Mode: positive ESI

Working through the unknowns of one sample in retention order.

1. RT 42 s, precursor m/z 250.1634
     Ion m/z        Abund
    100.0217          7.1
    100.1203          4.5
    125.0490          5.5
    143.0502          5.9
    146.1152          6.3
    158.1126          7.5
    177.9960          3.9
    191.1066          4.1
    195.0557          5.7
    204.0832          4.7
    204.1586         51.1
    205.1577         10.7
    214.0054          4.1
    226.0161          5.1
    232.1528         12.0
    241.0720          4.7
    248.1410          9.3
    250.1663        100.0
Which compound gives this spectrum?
Ion formula C11H24NO5+; adduct and structure open. This scan alone may not settle the call.

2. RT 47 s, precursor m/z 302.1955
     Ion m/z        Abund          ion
     84.9565          1.3
    102.0914         23.6   C5H12NO+
    123.1145          4.4
    128.1009          1.6
    153.0921          1.6
    155.0690          1.8   C8H11O3+
    184.1725          1.3
    185.1694          1.7
    190.0382          1.4
    230.0860          1.5
    251.1110          1.7
    253.0833          1.3
    278.1129          1.3
    289.2646          1.8
    293.0661          1.5
    299.1449          1.3
    299.2516          1.4
    302.1968        100.0 C15H28NO5+ precursor
Identity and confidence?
Ion formula probably C15H28NO5+. Estimated probability 0.61.

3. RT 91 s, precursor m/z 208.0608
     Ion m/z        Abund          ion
     97.9598          5.0
    116.0501          5.0     C8H6N+
    117.0489          6.1
    125.0404          3.7
    128.0613          4.3
    162.0537        100.0   C9H8NO2+
    163.0587         21.8
    173.0923          4.1
    184.1233          6.1
    184.9466          4.5
    189.1283          3.4
    190.0475         16.0
    191.0723          6.1
What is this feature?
C10H10NO4+; most likely C10H9NO4 as [M+H]+. No structure assigned. This scan alone may not settle the call. Estimated probability 0.92.

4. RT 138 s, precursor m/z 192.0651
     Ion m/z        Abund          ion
    128.0455         10.8
    129.0423          5.4
    132.0458          8.1
    146.0591        100.0    C9H8NO+
    174.0529         26.3
    175.0549          4.6
    192.0630         10.7 C10H10NO3+ precursor
What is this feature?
[M+H]+ of C10H9NO3; best candidate, uncertain: (2-oxo-2,3-dihydro-1H-indol-3-yl)acetic acid, O=C(O)CC1C(O)=Nc2ccccc21. This scan alone may not settle the call. Estimated probability 0.57.
Structure candidates for C10H9NO3 [M+H]+, most likely first: (2-oxo-2,3-dihydro-1H-indol-3-yl)acetic acid, O=C(O)CC1C(O)=Nc2ccccc21: 57% | 5-hydroxyindole-3-acetic acid, O=C(O)Cc1c[nH]c2ccc(O)cc12: 4% | something else: 39%

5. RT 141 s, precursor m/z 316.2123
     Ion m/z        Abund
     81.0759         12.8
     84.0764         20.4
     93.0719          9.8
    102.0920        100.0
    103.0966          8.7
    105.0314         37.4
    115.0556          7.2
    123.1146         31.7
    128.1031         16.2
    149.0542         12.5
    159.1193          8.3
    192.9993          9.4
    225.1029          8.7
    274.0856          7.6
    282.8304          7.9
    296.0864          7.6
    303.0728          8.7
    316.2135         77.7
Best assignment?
Ion formula C16H30NO5+; adduct and structure open. This scan alone may not settle the call.

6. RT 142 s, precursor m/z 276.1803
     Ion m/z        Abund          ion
    104.0696         22.8  C4H10NO2+
    148.9037          1.5
    154.1234          1.3   C9H16NO+
    169.0849          1.7
    172.1328          2.7  C9H18NO2+
    195.0185          1.3
    203.1470          1.3
    215.0750          1.8
    215.1108          1.4
    216.0557          1.2
    229.0963          1.9
    233.1203          1.3
    248.0959          1.3
    258.1717          3.9
    258.9258          1.5
    259.1744          1.7
    267.1261          1.5
    276.1811        100.0 C13H26NO5+ precursor
Which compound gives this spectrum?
Ion formula probably C13H26NO5+. Estimated probability 0.79.
Structure candidates for C13H25NO5 [M+H]+, most likely first: CC(C)(C)C(=O)CCCC(=O)NC(CO)(CO)CO: 7% | O=C(O)CCCNC(=O)CC(O)CCCCCCO (in silico): 5% | something else: 88%

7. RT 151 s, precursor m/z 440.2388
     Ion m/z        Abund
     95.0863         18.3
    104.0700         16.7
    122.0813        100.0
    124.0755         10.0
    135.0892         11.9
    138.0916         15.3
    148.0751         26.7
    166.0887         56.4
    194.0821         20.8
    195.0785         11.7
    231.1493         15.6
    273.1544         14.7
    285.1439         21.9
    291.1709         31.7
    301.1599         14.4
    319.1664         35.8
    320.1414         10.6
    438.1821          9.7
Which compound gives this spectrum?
By mass alone: 138.0916 C8H12NO+, 122.0813 C4H12NO3+, 104.0700 C4H10NO2+, 95.0863 C7H11+. No formula scored well. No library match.

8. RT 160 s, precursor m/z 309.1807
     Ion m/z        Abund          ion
     83.0859          7.1     C6H11+
    126.0911         39.5   C7H12NO+
    166.0857         22.2  C9H12NO2+
    184.0942          4.7
    263.1773          3.3
    291.1699        100.0 C16H23N2O3+
    292.1739         19.2
    293.1807          3.4
    309.1794         20.3 C16H25N2O4+ precursor
Which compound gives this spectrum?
C16H25N2O4+; most likely C16H24N2O4 as [M+H]+. No structure assigned. This scan alone may not settle the call. Estimated probability 0.85.

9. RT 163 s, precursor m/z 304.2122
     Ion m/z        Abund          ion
    104.0704         24.0  C4H10NO2+
    182.1548          1.8  C11H20NO+
    286.2018          0.9
    304.2121        100.0 C15H30NO5+ precursor
Annotation?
Ion formula probably C15H30NO5+. Estimated probability 0.67.

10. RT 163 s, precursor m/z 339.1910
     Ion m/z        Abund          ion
     83.0886          4.2
     92.0500          4.5     C6H6N+
    104.0732          5.4
    121.0925          4.5
    126.0902         21.5   C7H12NO+
    136.0751         70.1   C8H10NO+
    137.0772          7.2
    139.0320          4.2
    154.0015          4.2
    164.0709        100.0  C9H10NO2+
    165.0697          5.4     C13H9+
    177.0551          7.1   C10H9O3+
    182.0815         62.1  C9H12NO3+
    183.0862         10.5
    214.0500          4.2
    214.1272          3.9
    337.1063         12.3
    337.1382          5.1
Which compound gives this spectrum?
Ion formula probably C17H27N2O5+. This scan alone may not settle the call. Estimated probability 0.73.

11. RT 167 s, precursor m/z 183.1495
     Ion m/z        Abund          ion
     77.0055          3.2
    141.9574          3.3
    156.1385        100.0   C9H18NO+
    157.1415         11.9
    183.1494         54.9 C10H19N2O+ precursor
Identity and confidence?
C10H19N2O+; most likely C10H18N2O as [M+H]+. No structure assigned. This scan alone may not settle the call. Estimated probability 0.91.

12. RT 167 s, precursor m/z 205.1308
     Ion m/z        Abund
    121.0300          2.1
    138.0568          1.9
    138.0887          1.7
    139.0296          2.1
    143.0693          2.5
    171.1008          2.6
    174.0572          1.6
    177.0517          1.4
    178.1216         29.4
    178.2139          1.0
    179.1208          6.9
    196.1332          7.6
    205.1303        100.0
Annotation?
Ion formula C10H18N2NaO+; adduct and structure open. This scan alone may not settle the call.

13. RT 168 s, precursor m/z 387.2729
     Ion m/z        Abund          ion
     86.0973          6.3    C5H12N+
    124.0358          6.7
    147.0764          6.7
    178.1212         11.7
    179.1261          6.7 C7H16N4Na+
    181.0740          6.3
    194.0959          7.3   C14H12N+
    196.1322          5.2 C11H18NO2+
    198.0633          6.3
    205.1313        100.0 C10H18N2NaO+
    206.0874          5.4
    206.1315          7.6
    243.0684          6.3
    252.0529          9.7
    263.1049          6.7
    297.1152          5.8
    368.2488          6.9
    376.6531          6.0
Annotation?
Ion formula C20H36N4NaO2+; adduct and structure open. This scan alone may not settle the call. Estimated probability 0.96.

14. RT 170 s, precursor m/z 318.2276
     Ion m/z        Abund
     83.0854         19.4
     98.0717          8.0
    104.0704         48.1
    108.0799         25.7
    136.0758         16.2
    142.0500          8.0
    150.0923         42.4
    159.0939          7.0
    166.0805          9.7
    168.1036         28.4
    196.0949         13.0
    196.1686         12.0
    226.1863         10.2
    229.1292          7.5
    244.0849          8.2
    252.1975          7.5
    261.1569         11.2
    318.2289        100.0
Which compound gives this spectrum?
By mass alone: 104.0704 C4H10NO2+, 83.0854 C6H11+. No formula scored well. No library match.

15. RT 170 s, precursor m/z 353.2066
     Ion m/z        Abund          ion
    136.0759         16.7   C8H10NO+
    164.0702         48.3  C9H10NO2+
    165.0796          4.7
    166.0872          4.2
    182.0813        100.0  C9H12NO3+
    183.0821         10.7
    184.0856          3.1
What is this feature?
Ion formula probably C18H29N2O5+. Estimated probability 0.71.
